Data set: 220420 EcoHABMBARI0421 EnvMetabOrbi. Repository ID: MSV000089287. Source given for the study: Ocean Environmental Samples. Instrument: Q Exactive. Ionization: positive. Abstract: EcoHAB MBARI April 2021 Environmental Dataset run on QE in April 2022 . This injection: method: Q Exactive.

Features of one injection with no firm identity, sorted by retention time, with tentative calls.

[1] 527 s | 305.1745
**> 50 %** 305.1763 [precursor], 287.1659
**15–50 %** 287.2016, 269.1550, 259.1709, 245.1538 [C16H21O2+ (C2H4O2 lost)], 241.1586 [C17H21O+ (CH2O2 + H2O lost)], 199.1490 [C15H19+ (C3H6O4 lost)], 159.1171 [C12H15+ (C6H10O4 lost)], 119.0856 [C9H11+ (C9H14O4 lost)]
-> The ion is C18H25O4+. Confidence 0.99.
Possible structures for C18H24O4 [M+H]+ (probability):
- 0.08 C=C1CCC(C2CC(=O)OC2=O)C(=O)CCC2C1CC2(C)C
- 0.07 CC1=CC(=O)C(C)(CCC(=O)O)C2C3CC4CC12CC4(C)O3
- 0.05 CC1C2OC3(C)CC4(C=CC(=O)C(C)(CCC(=O)O)C24)CC13
- 0.80 something else

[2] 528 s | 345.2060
**> 50 %** 345.2070 [precursor], 327.1963 [C21H27O3+ (H2O lost)], 327.1584
**15–50 %** 299.1644 [C19H23O3+ (C2H6O lost)], 285.1487 [C18H21O3+ (C3H8O lost)], 281.1534 [C19H21O2+ (C2H8O2 lost)], 175.1121 [C12H15O+ (C9H14O3 lost)], 135.0803 [C9H11O+], 123.0805 [C8H11O+], 119.0857 [C9H11+]
-> The ion is C21H29O4+. Confidence 1.00.

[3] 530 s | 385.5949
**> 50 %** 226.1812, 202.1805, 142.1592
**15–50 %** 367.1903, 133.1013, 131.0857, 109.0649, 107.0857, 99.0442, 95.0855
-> Fragments with one fitting formula: 142.1592 C9H20N+, 133.1013 C10H13+, 131.0857 C10H11+, 109.0649 C7H9O+, 107.0857 C8H11+, 99.0442 C5H7O2+, 95.0855 C7H11+. Formula: undetermined. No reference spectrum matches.

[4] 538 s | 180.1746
**> 50 %** 180.1748 [precursor]
**≤ 15 %** 163.1485 [C12H19+ (NH3 lost)], 124.1121 [C8H14N+ (C4H8 lost)], 121.1015 [C9H13+ (C3H9N lost)], 112.0505, 107.0855 [C8H11+ (C4H11N lost)], 96.0808 [C6H10N+ (C6H12 lost)], 95.0857 [C7H11+ (C5H11N lost)], 93.0699 [C7H9+ (C5H13N lost)], 81.0701 [C6H9+ (C6H13N lost)]
-> The ion is C12H22N+. Possibly formed in the source. Confidence 0.99.

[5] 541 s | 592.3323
**> 50 %** 227.1279 [C12H19O4+]
**15–50 %** 539.2852 [C28H43O10+ (2 H2O + NH3 lost)], 415.2335 [C21H35O8+ (C7H15NO4 lost)], 397.2216 [C21H33O7+ (C7H17NO5 lost)], 387.2015 [C19H31O8+], 199.0966 [C10H15O4+], 189.1124 [C9H17O4+], 143.0703 [C7H11O3+], 125.0963 [C8H13O+], 97.1013 [C7H13+]
-> Tentative composition C28H50NO12+.

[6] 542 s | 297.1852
**> 50 %** 297.1851 [precursor]
**15–50 %** 251.1791 [C19H23+ (CH2O2 lost)], 209.1331 [C16H17+ (C4H8O2 lost)], 168.1021, 133.1013 [C10H13+ (C10H12O2 lost)], 126.0914, 119.0857 [C9H11+ (C11H14O2 lost)]
**≤ 15 %** 159.1170 [C12H15+ (C8H10O2 lost)], 145.1011 [C11H13+ (C9H12O2 lost)], 95.0858 [C7H11+]
-> The ion is C20H25O2+. Confidence 0.91.

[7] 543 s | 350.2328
**> 50 %** 333.2064 [C20H29O4+ (NH3 lost)], 333.1694, 315.1956 [C20H27O3+ (H2O + NH3 lost)], 315.1589, 119.0857 [C9H11+]
**15–50 %** 350.2343 [precursor], 297.1851 [C20H25O2+ (2 H2O + NH3 lost)], 287.2007 [C19H27O2+ (CH5NO2 lost)], 287.1642 [C18H23O3+ (C2H9NO lost)], 269.1898 [C19H25O+ (CH7NO3 lost)]
-> Likely formula C20H28O4 ([M+NH4]+, ion C20H32NO4+). Confidence 0.81.

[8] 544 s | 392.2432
**> 50 %** 150.0269, 149.0235 [C8H5O3+]
**15–50 %** 375.1800
**≤ 15 %** 375.2183, 357.2067 [C22H29O4+ (H2O + NH3 lost)], 357.1686, 339.1950 [C22H27O3+ (2 H2O + NH3 lost)], 329.1745 [C20H25O4+ (C2H9NO lost)], 311.2001 [C21H27O2+ (CH7NO3 lost)], 167.0342 [C8H7O4+]
-> Likely formula C22H30O5 ([M+NH4]+, ion C22H34NO5+). Confidence 0.85.

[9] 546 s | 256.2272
**> 50 %** 256.2287 [precursor], 109.1013 [C8H13+ (C7H17NO2 lost)], 95.0856 [C7H11+ (C8H19NO2 lost)], 81.0701 [C6H9+ (C9H21NO2 lost)]
**15–50 %** 221.1536, 203.1794 [C15H23+ (2 H2O + NH3 lost)], 123.1167 [C9H15+ (C6H15NO2 lost)], 121.1013 [C9H13+ (C6H17NO2 lost)], 97.1013 [C7H13+ (C8H17NO2 lost)], 83.0857 [C6H11+ (C9H19NO2 lost)]
-> Likely formula C15H26O2 ([M+NH4]+, ion C15H30NO2+). Confidence 0.80.

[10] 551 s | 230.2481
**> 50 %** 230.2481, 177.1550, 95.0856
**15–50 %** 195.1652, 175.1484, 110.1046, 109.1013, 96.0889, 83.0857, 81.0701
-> The ion is C14H32NO+. Some main peaks are unassigned, so the spectrum may be mixed.

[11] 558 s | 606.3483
**> 50 %** 401.2174 [C20H33O8+], 227.1280 [C12H19O4+]
**15–50 %** 571.3120 [C29H47O11+ (H2O + NH3 lost)], 553.3013 [C29H45O10+ (2 H2O + NH3 lost)], 397.2227 [C21H33O7+], 383.2068 [C20H31O7+], 213.1122 [C11H17O4+], 189.1122 [C9H17O4+], 125.0962 [C8H13O+], 97.1013 [C7H13+]
-> Tentative composition C29H52NO12+.

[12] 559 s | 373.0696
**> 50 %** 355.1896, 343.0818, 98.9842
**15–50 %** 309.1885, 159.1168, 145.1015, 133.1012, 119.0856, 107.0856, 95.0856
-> Fragments with one fitting formula: 159.1168 C12H15+, 145.1015 C11H13+, 133.1012 C10H13+, 119.0856 C9H11+, 107.0856 C8H11+, 95.0856 C7H11+. Formula: undetermined. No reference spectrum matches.

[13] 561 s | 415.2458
**> 50 %** 199.0730 [C6H16O5P+]
**15–50 %** 415.2491 [precursor], 299.1624 [C12H28O6P+ (C6H12O2 lost)], 143.0107 [C2H8O5P+], 125.0000 [C2H6O4P+], 119.0858 [C9H11+], 107.0857 [C8H11+], 101.0962 [C6H13O+], 98.9844 [H4O4P+], 83.0858 [C6H11+]
-> [M+H]+ of C18H39O8P; probably bis(2-butoxyethyl) 2-(3-hydroxybutoxy)ethyl phosphate, CCCCOCCOP(=O)(OCCOCCCC)OCCOCCC(C)O or a near isomer. Likely class: Organic phosphoric acids and derivatives. Confidence 0.77.

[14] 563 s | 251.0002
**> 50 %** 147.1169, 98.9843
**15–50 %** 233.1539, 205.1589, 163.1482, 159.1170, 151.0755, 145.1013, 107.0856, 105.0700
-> Tentative composition C6H14Cl2O4P+. Some main peaks are unassigned, so the spectrum may be mixed.

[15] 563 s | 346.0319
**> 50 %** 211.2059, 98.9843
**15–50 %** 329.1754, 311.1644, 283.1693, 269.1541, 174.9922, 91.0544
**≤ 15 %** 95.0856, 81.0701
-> Fragments with one fitting formula: 95.0856 C7H11+, 91.0544 C7H7+, 81.0701 C6H9+. Commonly read as 91.0544 (benzyl or tropylium), though other structures fit. Formula: undetermined. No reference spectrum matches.

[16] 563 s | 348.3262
**> 50 %** 348.3267 [precursor]
**15–50 %** 331.1910, 253.1802, 221.1539, 136.1122 [C9H14N+], 98.9843, 91.0543 [C7H7+]
**≤ 15 %** 313.1805, 285.1851, 119.0857 [C9H11+]
-> Tentative composition C23H42NO+. Confidence 0.87.

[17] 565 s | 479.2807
**> 50 %** 225.1391 [C15H17N2+]
**15–50 %** 253.1348, 211.0868 [C13H11N2O+], 183.0914 [C12H11N2+]
**≤ 15 %** 436.2263, 338.3056, 147.1168 [C11H15+], 133.1012 [C10H13+], 121.1016 [C9H13+], 95.0857 [C7H11+]
-> Likely formula C31H34N4O ([M+H]+, ion C31H35N4O+). Likely class: Benzene and substituted derivatives. Confidence 0.90.

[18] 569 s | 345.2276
**> 50 %** 327.1957, 277.2163, 147.1167 [C11H15+ (C7H18O6 lost)], 133.1014 [C10H13+], 121.1013 [C9H13+], 119.0857 [C9H11+], 107.0857 [C8H11+], 95.0857 [C7H11+], 93.0701 [C7H9+], 81.0701 [C6H9+]
-> Tentative composition C18H33O6+. Confidence 0.54.

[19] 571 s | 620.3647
**> 50 %** 415.2329 [C21H35O8+], 397.2223 [C21H33O7+], 227.1279 [C12H19O4+], 125.0961 [C8H13O+]
**15–50 %** 585.3301, 189.1123 [C9H17O4+], 169.0262, 153.0913 [C9H13O2+], 124.9999, 97.1013 [C7H13+]
-> Tentative composition C30H54NO12+.

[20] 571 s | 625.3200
**> 50 %** 625.3227 [precursor]
**15–50 %** 437.2137 [C21H34NaO8+ (C9H16O4 lost)], 211.0936 [C9H16NaO4+]
**≤ 15 %** 227.1283 [C12H19O4+], 149.0964 [C10H13O+], 125.0963 [C8H13O+], 125.0603 [C7H9O2+], 123.0808 [C8H11O+], 119.0858 [C9H11+], 107.0857 [C8H11+]
-> Tentative composition C30H50NaO12+.

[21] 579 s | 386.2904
**> 50 %** 98.9843
**15–50 %** 368.2798 [C21H38NO4+ (H2O lost)], 174.9923, 170.1177 [C9H16NO2+], 125.0962 [C8H13O+], 107.0856 [C8H11+]
**≤ 15 %** 369.2086, 351.1972, 216.1966 [C12H26NO2+ (C9H14O3 lost)], 189.1124 [C9H17O4+ (C12H23NO lost)]
-> Tentative composition C21H40NO5+. Confidence 0.85.

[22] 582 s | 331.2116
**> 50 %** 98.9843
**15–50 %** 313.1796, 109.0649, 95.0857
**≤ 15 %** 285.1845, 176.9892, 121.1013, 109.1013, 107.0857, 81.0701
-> Fragments with one fitting formula: 121.1013 C9H13+, 109.1013 C8H13+, 109.0649 C7H9O+, 107.0857 C8H11+, 95.0857 C7H11+, 81.0701 C6H9+. Formula: undetermined. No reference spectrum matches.

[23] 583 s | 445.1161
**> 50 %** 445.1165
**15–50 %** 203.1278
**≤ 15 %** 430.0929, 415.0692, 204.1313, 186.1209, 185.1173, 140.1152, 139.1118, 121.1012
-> Fragments with one fitting formula: 139.1118 C9H15O+, 121.1012 C9H13+. Formula: undetermined. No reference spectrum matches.

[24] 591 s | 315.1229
**> 50 %** 149.0599 [C9H9O2+ (C9H10O3 lost)]
**15–50 %** 133.1013 [C10H13+ (C8H6O5 lost)], 105.0336 [C7H5O+]
**≤ 15 %** 297.1855, 187.1485, 135.0805, 121.1014, 109.1013, 95.0856 [C7H11+], 81.0701
-> [M+H]+ of C18H18O5; probably Diethylene glycol dibenzoate, O=C(OCCOCCOC(=O)c1ccccc1)c1ccccc1 or a near isomer. Confidence 0.76.
Possible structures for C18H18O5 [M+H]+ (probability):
- 0.30 Diethylene glycol dibenzoate, O=C(OCCOCCOC(=O)c1ccccc1)c1ccccc1
- 0.70 something else

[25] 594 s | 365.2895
**> 50 %** 133.0861 [C6H13O3+], 89.0599 [C4H9O2+]
**15–50 %** 239.1491 [C10H23O6+ (C9H18 lost)], 119.0857 [C9H11+], 95.0855 [C7H11+], 85.1014 [C6H13+], 81.0701 [C6H9+]
**≤ 15 %** 133.1010 [C10H13+], 121.1011 [C9H13+], 107.0857 [C8H11+]
-> Tentative composition C19H41O6+. Another ion of the same compound would help confirm this. Confidence 0.84.

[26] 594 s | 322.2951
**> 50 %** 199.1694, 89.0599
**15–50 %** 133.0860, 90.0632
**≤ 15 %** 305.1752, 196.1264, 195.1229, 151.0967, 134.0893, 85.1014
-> Tentative composition C17H40NO4+. Some main peaks are unassigned, so the spectrum may be mixed.

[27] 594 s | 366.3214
**> 50 %** 330.3167, 321.2638 [C17H37O5+ (C2H7N lost)], 267.1591, 199.1693 [C12H23O2+ (C7H21NO3 lost)], 195.1228 [C8H19O5+ (C11H25N lost)], 89.0599
**15–50 %** 209.1172, 133.0860, 119.0856 [C9H11+], 91.0543 [C7H7+]
-> Likely formula C19H40O5 ([M+NH4]+, ion C19H44NO5+). Likely class: Organooxygen compounds. A better scan would help confirm this. Confidence 0.90.
Possible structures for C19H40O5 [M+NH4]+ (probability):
- 0.18 2-[2-[2-(2-undecoxyethoxy)ethoxy]ethoxy]ethanol, CCCCCCCCCCCOCCOCCOCCOCCO
- 0.82 something else

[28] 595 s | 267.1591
**> 50 %** 149.0600 [C9H9O2+ (C6H14O2 lost)]
**15–50 %** 179.1433 [C12H19O+ (C3H4O3 lost)], 105.0337 [C7H5O+ (C8H18O3 lost)]
**≤ 15 %** 267.1577 [precursor], 133.1013 [C10H13+ (C5H10O4 lost)], 121.1013 [C9H13+ (C6H10O4 lost)], 119.0857 [C9H11+ (C6H12O4 lost)], 107.0858 [C8H11+ (C7H12O4 lost)], 95.0857 [C7H11+ (C8H12O4 lost)], 93.0701 [C7H9+ (C8H14O4 lost)]
-> Tentatively 2-(2-butoxyethoxy)ethyl benzoate, CCCCOCCOCCOC(=O)c1ccccc1 or a related isomer (C15H22O4, [M+H]+). Likely class: Benzene and substituted derivatives. Confidence 0.50.
Possible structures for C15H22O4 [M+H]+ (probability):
- 0.26 2-(2-butoxyethoxy)ethyl benzoate, CCCCOCCOCCOC(=O)c1ccccc1
- 0.74 something else

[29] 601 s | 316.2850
**> 50 %** 298.2743 [C18H36NO2+ (H2O lost)], 134.1177 [C6H16NO2+ (C12H22O lost)], 116.1071 [C6H14NO+], 98.0965 [C6H12N+]
**15–50 %** 316.2845 [precursor]
**≤ 15 %** 270.2429 [C16H32NO2+ (C2H6O lost)], 267.1957, 249.1852, 241.2165 [C15H29O2+ (C3H9NO lost)], 134.0816 [C5H12NO3+ (C13H26 lost)]
-> [M+H]+ of C18H37NO3; probably N,N-bis(2-hydroxypropyl)dodecanamide, CCCCCCCCCCCC(=O)N(CC(C)O)CC(C)O or a near isomer. Likely class: Fatty Acyls. Confidence 0.74.
Possible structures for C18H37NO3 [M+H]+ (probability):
- 0.74 N,N-bis(2-hydroxypropyl)dodecanamide, CCCCCCCCCCCC(=O)N(CC(C)O)CC(C)O
- 0.26 something else

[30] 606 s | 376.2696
**> 50 %** 173.0964 [C12H13O+], 161.0810 [C7H13O4+], 145.1012 [C11H13+], 143.0706 [C7H11O3+], 111.0442 [C6H7O2+], 95.0855 [C7H11+]
**15–50 %** 157.0135 [C6H5O5+], 129.0548 [C6H9O3+], 99.0442 [C5H7O2+], 81.0701 [C6H9+]
-> Tentative composition C19H38NO6+. Confidence 0.57.

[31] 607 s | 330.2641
**> 50 %** 270.2431 [C16H32NO2+ (C2H4O2 lost)]
**15–50 %** 148.0970 [C6H14NO3+ (C12H22O lost)], 87.0442 [C4H7O2+]
**≤ 15 %** 330.2639 [precursor], 312.2539, 227.2009 [C14H27O2+ (C4H9NO2 lost)], 130.0865 [C6H12NO2+], 98.9843, 95.0856, 88.0758 [C4H10NO+]
-> Tentatively 2-[dodecanoyl(2-hydroxyethyl)amino]ethyl acetate, CCCCCCCCCCCC(=O)N(CCO)CCOC(C)=O or a related isomer (C18H35NO4, [M+H]+). Likely class: Fatty Acyls. Confidence 0.53.
Possible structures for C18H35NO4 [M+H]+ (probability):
- 0.53 2-[dodecanoyl(2-hydroxyethyl)amino]ethyl acetate, CCCCCCCCCCCC(=O)N(CCO)CCOC(C)=O
- 0.47 something else

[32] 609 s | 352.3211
**> 50 %** 335.2223, 317.2116, 229.0863, 195.1228, 195.1017, 107.0856 [C8H11+], 89.0599
**15–50 %** 335.2908, 193.1223 [C12H17O2+ (C10H25N lost)], 133.0861
-> Tentative composition C22H42NO2+. Confidence 0.85.

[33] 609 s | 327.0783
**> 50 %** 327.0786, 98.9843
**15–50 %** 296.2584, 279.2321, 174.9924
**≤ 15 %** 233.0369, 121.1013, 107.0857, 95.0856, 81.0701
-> Fragments with one fitting formula: 121.1013 C9H13+, 107.0857 C8H11+, 95.0856 C7H11+, 81.0701 C6H9+. Ranked ion formulas (unconfirmed): C18H16O4P+ (69% of fragment height); C19H16ClO3+ (69% of fragment height). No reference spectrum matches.

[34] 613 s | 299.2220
**> 50 %** 127.0755 [C7H11O2+ (C10H20O2 lost)], 113.0598 [C6H9O2+ (C11H22O2 lost)], 95.0857 [C7H11+], 85.0650 [C5H9O+], 81.0701 [C6H9+]
**15–50 %** 249.1856 [C16H25O2+ (CH6O2 lost)], 119.0856 [C9H11+ (C8H20O4 lost)], 111.0443 [C6H7O2+ (C11H24O2 lost)], 109.1013 [C8H13+ (C9H18O4 lost)], 95.0492 [C6H7O+]
-> Likely formula C17H30O4 ([M+H]+, ion C17H31O4+). Confidence 0.81.
